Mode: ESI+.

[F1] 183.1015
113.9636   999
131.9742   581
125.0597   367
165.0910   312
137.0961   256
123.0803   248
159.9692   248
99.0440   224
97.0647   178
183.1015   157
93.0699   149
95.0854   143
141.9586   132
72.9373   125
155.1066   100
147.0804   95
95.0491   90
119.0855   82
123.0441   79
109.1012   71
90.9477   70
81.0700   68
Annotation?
Likely formula C10H14O3 ([M+H]+, ion C10H15O3+). Some main peaks are unassigned, so the spectrum may be mixed. Observed at 1.8 min.

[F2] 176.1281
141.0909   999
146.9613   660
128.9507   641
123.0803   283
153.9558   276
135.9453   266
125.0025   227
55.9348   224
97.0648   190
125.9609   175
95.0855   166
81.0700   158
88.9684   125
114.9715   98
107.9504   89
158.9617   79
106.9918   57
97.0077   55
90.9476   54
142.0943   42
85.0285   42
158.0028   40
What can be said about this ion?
Composition C8H18NO3+; not identified further. This ion alone may not settle the call. Some main peaks are unassigned, so the spectrum may be mixed. Observed at 1.1 min.

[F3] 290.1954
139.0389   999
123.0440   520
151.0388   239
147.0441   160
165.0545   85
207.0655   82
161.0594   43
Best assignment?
Unassigned. Observed at 1.9 min.

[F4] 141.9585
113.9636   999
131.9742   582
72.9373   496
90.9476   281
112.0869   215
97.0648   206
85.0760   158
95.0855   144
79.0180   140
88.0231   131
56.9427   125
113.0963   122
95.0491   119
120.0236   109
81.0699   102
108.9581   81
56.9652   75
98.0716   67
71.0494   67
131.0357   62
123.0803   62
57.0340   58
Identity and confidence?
Reads as iron adduct ion (FeC3H4NO2+). (p = 0.97). Observed at 1.3 min.

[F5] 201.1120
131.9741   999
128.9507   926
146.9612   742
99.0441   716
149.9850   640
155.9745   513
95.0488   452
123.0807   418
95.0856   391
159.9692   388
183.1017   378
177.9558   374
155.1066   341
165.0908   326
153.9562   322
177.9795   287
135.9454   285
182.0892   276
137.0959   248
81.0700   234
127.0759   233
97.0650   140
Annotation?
Tentative composition C10H17O4+. Some main peaks are unassigned, so the spectrum may be mixed. Observed at 1.9 min.

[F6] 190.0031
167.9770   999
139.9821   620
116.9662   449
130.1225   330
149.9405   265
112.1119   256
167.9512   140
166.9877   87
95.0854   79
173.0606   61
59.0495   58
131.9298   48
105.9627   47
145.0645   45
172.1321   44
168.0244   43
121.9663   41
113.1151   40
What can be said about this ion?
Reads as inorganic or metal-containing ion. (p = 0.80). Observed at 1.6 min.

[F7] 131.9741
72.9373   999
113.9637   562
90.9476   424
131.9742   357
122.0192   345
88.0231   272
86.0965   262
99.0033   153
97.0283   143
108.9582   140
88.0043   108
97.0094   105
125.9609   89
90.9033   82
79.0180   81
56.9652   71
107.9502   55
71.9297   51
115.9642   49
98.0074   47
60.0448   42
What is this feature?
Reads as iron adduct ion (FeC2H6NO2+). (p = 0.97). Observed at 2.0 min.

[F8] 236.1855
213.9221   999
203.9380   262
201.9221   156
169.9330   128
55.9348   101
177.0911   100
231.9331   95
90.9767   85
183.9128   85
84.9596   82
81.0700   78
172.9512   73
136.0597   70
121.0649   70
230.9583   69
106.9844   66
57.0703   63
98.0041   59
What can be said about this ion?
Small ions: 57.0703 C4H9+. Observed at 1.5 min.

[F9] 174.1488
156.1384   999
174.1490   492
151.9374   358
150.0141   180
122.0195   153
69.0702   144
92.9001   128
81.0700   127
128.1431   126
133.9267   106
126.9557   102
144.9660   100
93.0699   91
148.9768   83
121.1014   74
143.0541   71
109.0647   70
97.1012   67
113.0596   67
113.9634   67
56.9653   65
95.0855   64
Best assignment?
Likely formula C9H19NO2 ([M+H]+, ion C9H20NO2+). (p = 0.84). Observed at 1.8 min.
Assigned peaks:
m/z 69.0702 C5H9+
m/z 81.0700 C6H9+ (loss of C3H11NO2)
m/z 93.0699 C7H9+ (loss of C2H11NO2)
m/z 95.0855 C7H11+ (loss of C2H9NO2)
m/z 97.1012 C7H13+ (loss of C2H7NO2)
m/z 121.1014 C9H13+ (loss of 2 H2O + NH3)
m/z 128.1431 C8H18N+ (loss of CH2O2)
m/z 156.1384 C9H18NO+ (loss of H2O)
m/z 174.1490 C9H20NO2+ precursor

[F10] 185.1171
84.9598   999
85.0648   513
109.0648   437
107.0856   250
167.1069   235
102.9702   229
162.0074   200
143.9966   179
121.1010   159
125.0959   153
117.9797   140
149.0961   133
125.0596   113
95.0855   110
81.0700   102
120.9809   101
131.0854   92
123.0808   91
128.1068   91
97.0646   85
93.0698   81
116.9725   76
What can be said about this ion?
Likely formula C10H16O3 ([M+H]+, ion C10H17O3+). (p = 0.85). Observed at 1.0 min.
Assigned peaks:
m/z 81.0700 C6H9+
m/z 85.0648 C5H9O+
m/z 93.0698 C7H9+ (loss of C3H8O3)
m/z 95.0855 C7H11+ (loss of C3H6O3)
m/z 97.0646 C6H9O+ (loss of C4H8O2)
m/z 107.0856 C8H11+ (loss of C2H6O3)
m/z 109.0648 C7H9O+ (loss of C3H8O2)
m/z 121.1010 C9H13+ (loss of CH2O2 + H2O)
m/z 123.0808 C8H11O+ (loss of C2H6O2)
m/z 125.0596 C7H9O2+ (loss of C3H8O)
m/z 125.0959 C8H13O+ (loss of C2H4O2)
m/z 131.0854 C10H11+ (loss of 3 H2O)
m/z 149.0961 C10H13O+ (loss of 2 H2O)
m/z 167.1069 C10H15O2+ (loss of H2O)

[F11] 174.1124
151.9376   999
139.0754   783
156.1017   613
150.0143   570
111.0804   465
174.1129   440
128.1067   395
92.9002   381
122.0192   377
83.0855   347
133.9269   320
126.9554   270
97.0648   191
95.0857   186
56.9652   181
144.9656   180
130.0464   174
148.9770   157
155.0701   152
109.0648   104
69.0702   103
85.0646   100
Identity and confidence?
Composition C8H16NO3+; not identified further. Observed at 1.4 min.

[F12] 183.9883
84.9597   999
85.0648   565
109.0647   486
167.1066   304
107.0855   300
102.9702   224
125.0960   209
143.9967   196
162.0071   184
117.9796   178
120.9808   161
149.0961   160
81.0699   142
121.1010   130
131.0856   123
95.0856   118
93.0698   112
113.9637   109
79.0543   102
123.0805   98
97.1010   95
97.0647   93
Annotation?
Reads as inorganic or metal-containing ion. A better scan would help confirm this. (p = 0.78). Observed at 1.0 min.

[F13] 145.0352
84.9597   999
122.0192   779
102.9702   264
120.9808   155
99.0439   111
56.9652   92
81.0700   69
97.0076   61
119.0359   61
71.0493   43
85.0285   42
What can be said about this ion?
Small ions: 99.0439 C5H7O2+. Observed at 1.1 min.

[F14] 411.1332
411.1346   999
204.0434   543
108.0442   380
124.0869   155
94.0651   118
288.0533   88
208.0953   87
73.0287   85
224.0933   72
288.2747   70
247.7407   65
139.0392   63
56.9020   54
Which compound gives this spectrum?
Tentative composition C17H23N4O6S+. (p = 0.63). Observed at 1.3 min.
Assigned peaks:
m/z 73.0287 C3H5O2+
m/z 94.0651 C6H8N+
m/z 108.0442 C6H6NO+
m/z 124.0869 C6H10N3+
m/z 139.0392 C7H7O3+
m/z 208.0953 C9H12N4O2+•
m/z 288.0533 C11H14NO6S+
m/z 411.1346 C17H23N4O6S+ precursor
Candidates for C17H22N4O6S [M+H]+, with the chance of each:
Cc1cc(C)nc(NS(=O)(=O)c2ccc(NC3OCC(O)C(O)C3O)cc2)n1 (in silico) (0.12)
something else (0.88)

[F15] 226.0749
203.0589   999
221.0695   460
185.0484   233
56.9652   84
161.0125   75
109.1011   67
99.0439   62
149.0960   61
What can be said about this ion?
Reads as metal adduct ion. (p = 0.74). Observed at 1.8 min.

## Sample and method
MS platform: Q Exactive
Sample: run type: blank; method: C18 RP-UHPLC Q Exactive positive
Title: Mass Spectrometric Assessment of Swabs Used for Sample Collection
